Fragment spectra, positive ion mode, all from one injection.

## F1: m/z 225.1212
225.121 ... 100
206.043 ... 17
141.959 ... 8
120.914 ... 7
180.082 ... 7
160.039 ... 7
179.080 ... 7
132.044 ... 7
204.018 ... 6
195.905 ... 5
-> Ion formula probably C9H18N2NaO3+. Another ion of the same compound would help confirm this. Retention time: 31 s.

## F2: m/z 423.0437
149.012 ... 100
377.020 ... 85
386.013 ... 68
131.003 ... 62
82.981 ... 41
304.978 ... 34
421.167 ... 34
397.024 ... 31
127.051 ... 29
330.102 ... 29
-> No annotation. Retention time: 50 s.

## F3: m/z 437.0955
230.040 ... 100
231.042 ... 23
282.025 ... 20 [C11H8NO8+]
339.060 ... 15 [C15H12N2NaO6+ (C5H6O2 lost)]
219.019 ... 13
338.046 ... 11
163.066 ... 10
250.066 ... 10
107.087 ... 10
224.052 ... 10
-> Ion C20H18N2NaO8+, likely [2M+Na]+ of C10H9NO4; structure open. Another ion of the same compound would help confirm this. Retention time: 69 s.

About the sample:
Species: Homo sapiens
Mass spectrometer: maXis
Study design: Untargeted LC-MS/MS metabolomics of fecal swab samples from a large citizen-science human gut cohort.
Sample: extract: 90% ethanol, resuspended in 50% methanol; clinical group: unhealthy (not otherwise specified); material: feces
Study: AmericanGut3K dataset
Tags: Fecal
